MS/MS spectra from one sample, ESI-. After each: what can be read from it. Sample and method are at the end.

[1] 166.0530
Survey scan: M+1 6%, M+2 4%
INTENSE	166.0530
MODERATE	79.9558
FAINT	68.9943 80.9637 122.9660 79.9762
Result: Likely inorganic or metal-containing ion. A better scan would help confirm this. Confidence 0.78. It comes off at 2.2 min. Collision energy 35.

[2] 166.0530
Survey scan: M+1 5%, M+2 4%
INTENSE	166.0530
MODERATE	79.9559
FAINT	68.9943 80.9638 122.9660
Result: Likely inorganic or metal-containing ion. A better scan would help confirm this. Confidence 0.78. It comes off at 2.6 min. Collision energy 35.

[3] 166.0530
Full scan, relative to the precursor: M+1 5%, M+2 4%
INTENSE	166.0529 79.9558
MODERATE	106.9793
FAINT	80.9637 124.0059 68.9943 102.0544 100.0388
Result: Likely inorganic or metal-containing ion. A better scan would help confirm this. Confidence 0.78. It comes off at 3.5 min. Collision energy 35.

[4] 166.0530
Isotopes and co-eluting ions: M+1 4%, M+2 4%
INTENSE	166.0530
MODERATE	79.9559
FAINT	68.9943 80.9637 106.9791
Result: Likely inorganic or metal-containing ion. A better scan would help confirm this. Confidence 0.78. It comes off at 4.8 min. Collision energy 35.

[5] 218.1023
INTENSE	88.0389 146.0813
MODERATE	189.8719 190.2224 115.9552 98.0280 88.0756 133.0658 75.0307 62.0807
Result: Composition C9H16NO5-; not identified further. The spectrum may be mixed. It comes off at 5.6 min. Collision energy 35.

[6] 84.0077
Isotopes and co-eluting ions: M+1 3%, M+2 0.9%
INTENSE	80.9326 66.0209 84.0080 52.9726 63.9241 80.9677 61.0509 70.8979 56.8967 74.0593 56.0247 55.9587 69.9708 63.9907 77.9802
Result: Likely inorganic or metal-containing ion. Confidence 0.65. It comes off at 11.3 min. Collision energy 35.

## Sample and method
Source: Mus musculus
MS platform: Thermo Q Exactive Orbitrap
Preparation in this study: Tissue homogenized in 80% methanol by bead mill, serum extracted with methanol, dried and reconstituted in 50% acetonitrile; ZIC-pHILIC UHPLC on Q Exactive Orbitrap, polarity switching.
Treatment: 13C-glucose infusion of dam for 3 hours
Time: embryonic day 18
Material: fetal brain
Health: diabetic pregnancy (hyperglycemic)
Genotype: Akita diabetic dam
Dataset: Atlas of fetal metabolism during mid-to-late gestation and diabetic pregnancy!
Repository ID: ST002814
